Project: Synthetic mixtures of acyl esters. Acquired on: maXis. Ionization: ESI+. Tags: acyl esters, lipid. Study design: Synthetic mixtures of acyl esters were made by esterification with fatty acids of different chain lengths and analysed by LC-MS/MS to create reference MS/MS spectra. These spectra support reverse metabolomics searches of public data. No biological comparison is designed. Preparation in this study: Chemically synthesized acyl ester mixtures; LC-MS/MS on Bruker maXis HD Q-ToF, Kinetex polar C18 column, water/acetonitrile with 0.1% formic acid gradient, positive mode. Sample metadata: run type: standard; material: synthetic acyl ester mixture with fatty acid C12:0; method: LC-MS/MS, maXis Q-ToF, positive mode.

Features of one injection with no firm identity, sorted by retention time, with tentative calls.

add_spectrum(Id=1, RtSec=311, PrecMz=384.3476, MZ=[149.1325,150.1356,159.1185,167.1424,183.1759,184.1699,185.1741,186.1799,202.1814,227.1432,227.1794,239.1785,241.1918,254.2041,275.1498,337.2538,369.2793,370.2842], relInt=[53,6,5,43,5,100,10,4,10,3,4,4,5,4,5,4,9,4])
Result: C23H46NO3+; most likely C23H45NO3 as [M+H]+. No structure assigned. A better scan would help confirm this.
Assigned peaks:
  184.1699: C11H22NO+
  167.1424: C11H19O+
  149.1325: C11H17+
Possible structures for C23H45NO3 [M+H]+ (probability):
  11-(dodecanoylamino)undecanoic acid, CCCCCCCCCCCC(=O)NCCCCCCCCCCC(=O)O: 0.23
  none of these: 0.77

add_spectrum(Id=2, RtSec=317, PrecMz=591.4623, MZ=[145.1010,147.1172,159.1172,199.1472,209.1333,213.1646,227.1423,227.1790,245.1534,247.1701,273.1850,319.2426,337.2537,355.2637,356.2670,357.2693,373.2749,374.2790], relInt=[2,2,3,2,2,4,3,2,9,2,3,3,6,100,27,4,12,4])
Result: Composition C36H63O6+; not identified further. Much of the strong signal is not assigned to this ion.

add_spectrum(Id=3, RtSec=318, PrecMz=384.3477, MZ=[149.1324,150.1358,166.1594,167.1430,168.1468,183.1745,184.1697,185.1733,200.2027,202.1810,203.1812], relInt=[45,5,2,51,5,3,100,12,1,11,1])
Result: C23H46NO3+; most likely C23H45NO3 as [M+H]+. No structure assigned.
Assigned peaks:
  202.1810: C11H24NO2+
  184.1697: C11H22NO+
  167.1430: C11H19O+
  149.1324: C11H17+
Possible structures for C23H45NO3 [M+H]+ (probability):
  11-(dodecanoylamino)undecanoic acid, CCCCCCCCCCCC(=O)NCCCCCCCCCCC(=O)O: 0.26
  CCCCCCCCCCCC(=O)OC(CCCCCCCC)CC(N)=O (in silico): 0.07
  none of these: 0.67

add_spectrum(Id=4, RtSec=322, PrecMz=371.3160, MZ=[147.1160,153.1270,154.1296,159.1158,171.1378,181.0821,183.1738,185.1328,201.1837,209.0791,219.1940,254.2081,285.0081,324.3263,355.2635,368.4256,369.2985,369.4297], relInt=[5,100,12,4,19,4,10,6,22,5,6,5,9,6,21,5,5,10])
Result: C22H43O4+; most likely C22H42O4 as [M+H]+. No structure assigned. Likely class: Fatty Acyls.
Assigned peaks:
  185.1328: C14H17+
  183.1738: C12H23O+
  171.1378: C10H19O2+
  153.1270: C10H17O+
  147.1160: C11H15+
Possible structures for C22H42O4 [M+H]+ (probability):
  3-dodecanoyloxydecanoic acid, CCCCCCCCCCCC(=O)OC(CCCCCCC)CC(=O)O: 0.30
  none of these: 0.70

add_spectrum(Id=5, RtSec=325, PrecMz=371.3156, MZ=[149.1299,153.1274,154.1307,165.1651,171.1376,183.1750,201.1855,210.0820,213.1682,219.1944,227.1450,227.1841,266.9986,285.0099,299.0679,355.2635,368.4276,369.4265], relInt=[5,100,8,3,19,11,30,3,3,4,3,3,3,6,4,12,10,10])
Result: C22H43O4+; most likely C22H42O4 as [M+H]+. No structure assigned. Likely class: Fatty Acyls.
Assigned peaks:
  201.1855: C12H25O2+
  183.1750: C12H23O+
  171.1376: C10H19O2+
  153.1274: C10H17O+
Possible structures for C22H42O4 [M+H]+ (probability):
  3-dodecanoyloxydecanoic acid, CCCCCCCCCCCC(=O)OC(CCCCCCC)CC(=O)O: 0.30
  none of these: 0.70

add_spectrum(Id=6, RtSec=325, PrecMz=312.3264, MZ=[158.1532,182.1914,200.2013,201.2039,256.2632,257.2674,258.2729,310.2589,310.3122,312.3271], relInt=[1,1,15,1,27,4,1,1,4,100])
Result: C20H42NO+; most likely C20H41NO as [M+H]+. No structure assigned.
Assigned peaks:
  312.3271: C20H42NO+ precursor
  256.2632: C16H34NO+
  200.2013: C12H26NO+
Possible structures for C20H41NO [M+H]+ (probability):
  Palmitamide, N-isobutyl-, CCCCCCCCCCCCCCCC(=O)NCC(C)C: 0.09
  N-butylhexadecanamide, CCCCCCCCCCCCCCCC(=O)NCCCC: 0.08
  none of these: 0.83

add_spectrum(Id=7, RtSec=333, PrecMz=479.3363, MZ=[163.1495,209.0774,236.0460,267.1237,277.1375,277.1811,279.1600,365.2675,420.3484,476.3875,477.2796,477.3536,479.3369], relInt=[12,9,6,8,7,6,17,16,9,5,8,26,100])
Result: Tentative composition C26H48NaO6+. A better scan would help confirm this.

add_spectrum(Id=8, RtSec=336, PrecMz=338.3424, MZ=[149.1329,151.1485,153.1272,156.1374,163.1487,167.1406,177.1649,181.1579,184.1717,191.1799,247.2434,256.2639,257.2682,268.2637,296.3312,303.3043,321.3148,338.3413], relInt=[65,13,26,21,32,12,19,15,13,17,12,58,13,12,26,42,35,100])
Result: A weak lead: FA 22:1 amide, C22H43NO, [M+H]+.
Assigned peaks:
  338.3413: C22H44NO+ precursor
  321.3148: C22H41O+
  303.3043: C22H39+
  296.3312: C20H42N+
  268.2637: C17H34NO+
  256.2639: C16H34NO+
  181.1579: C12H21O+
  163.1487: C12H19+
  156.1374: C9H18NO+
  153.1272: C10H17O+
  151.1485: C11H19+
  149.1329: C11H17+

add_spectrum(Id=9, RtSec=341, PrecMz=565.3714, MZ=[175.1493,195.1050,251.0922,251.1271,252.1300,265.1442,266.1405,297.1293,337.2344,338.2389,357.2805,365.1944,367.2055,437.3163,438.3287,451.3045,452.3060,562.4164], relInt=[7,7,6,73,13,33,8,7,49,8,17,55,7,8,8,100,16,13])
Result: C30H54NaO8+; most likely C30H54O8 as [M+Na]+. No structure assigned. A better scan would help confirm this.
Assigned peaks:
  365.1944: C18H30NaO6+
  337.2344: C18H34NaO4+
  265.1442: C15H21O4+
  251.1271: C14H19O4+
  251.0922: C13H15O5+

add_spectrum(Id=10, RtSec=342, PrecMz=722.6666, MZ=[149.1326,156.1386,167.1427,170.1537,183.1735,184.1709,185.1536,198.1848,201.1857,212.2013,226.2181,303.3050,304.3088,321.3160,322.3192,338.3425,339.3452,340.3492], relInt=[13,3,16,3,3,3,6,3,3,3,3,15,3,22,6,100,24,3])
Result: Ranked ion formulas (unconfirmed): C45H88NO5+, score 0.85. If right, neutral C45H84O5, [M+NH4]+. Under C45H88NO5+: fragment formulas: 338.3425 C22H44NO+, 321.3160 C22H41O+, 303.3050 C22H39+, 185.1536 C11H21O2+, 167.1427 C11H19O+, 149.1326 C11H17+.

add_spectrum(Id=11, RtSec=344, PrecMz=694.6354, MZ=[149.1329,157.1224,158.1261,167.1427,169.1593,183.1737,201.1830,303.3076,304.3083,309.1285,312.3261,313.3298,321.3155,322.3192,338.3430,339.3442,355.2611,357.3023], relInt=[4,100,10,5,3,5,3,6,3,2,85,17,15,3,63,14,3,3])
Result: Tentative composition C43H84NO5+. A better scan would help confirm this.
Assigned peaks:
  338.3430: C22H44NO+
  321.3155: C22H41O+
  312.3261: C20H42NO+
  183.1737: C12H23O+
  167.1427: C11H19O+
  157.1224: C9H17O2+
  149.1329: C11H17+

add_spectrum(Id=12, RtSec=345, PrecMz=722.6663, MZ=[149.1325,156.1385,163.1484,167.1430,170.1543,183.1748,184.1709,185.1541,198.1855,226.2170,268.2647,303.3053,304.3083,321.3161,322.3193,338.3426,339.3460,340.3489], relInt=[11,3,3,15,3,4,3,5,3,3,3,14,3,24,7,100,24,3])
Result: Ranked ion formulas (unconfirmed): C45H88NO5+, score 0.81. If right, neutral C45H84O5, [M+NH4]+. Under C45H88NO5+: assigned ions: 338.3426 C22H44NO+, 321.3161 C22H41O+, 303.3053 C22H39+, 185.1541 C11H21O2+, 167.1430 C11H19O+, 149.1325 C11H17+.

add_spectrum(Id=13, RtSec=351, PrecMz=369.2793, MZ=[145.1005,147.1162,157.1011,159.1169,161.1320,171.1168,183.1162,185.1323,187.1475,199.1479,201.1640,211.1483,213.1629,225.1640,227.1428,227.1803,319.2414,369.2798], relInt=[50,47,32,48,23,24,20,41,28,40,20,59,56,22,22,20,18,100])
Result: C25H37O2+; most likely C25H40O4 as [M+H-2H2O]+. No structure assigned.
Assigned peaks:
  369.2798: C25H37O2+ precursor
  319.2414: C24H31+
  227.1803: C17H23+
  227.1428: C16H19O+
  225.1640: C17H21+
  213.1629: C16H21+
  211.1483: C16H19+
  201.1640: C15H21+
  199.1479: C15H19+
  187.1475: C14H19+
  185.1323: C14H17+
  183.1162: C14H15+
  171.1168: C13H15+
  161.1320: C12H17+
  159.1169: C12H15+
  157.1011: C12H13+
  147.1162: C11H15+
  145.1005: C11H13+

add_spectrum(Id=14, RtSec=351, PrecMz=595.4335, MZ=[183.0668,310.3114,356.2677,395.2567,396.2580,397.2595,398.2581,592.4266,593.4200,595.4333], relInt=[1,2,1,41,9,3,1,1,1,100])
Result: C36H60NaO5+; most likely C36H60O5 as [M+Na]+. No structure assigned. Likely class: Steroids and steroid derivatives. This ion alone may not settle the call.
Assigned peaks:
  595.4333: C36H60NaO5+ precursor
  395.2567: C24H36NaO3+

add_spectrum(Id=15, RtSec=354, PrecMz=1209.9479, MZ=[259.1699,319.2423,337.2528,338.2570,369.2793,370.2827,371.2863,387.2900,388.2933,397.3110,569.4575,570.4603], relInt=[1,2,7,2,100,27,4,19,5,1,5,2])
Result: [2M+H]+ of C37H64O6; a weak lead is CCCCCCCCCCCC(=O)OC1CCC2(C)C(C1)CC(O)C1C2CC(O)C2(C)C(C(C)CCC(=O)OC)CCC12 or something close to it. Likely class: Steroids and steroid derivatives. This ion alone may not settle the call.
Assigned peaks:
  387.2900: C25H39O3+
  369.2793: C25H37O2+
  337.2528: C24H33O+
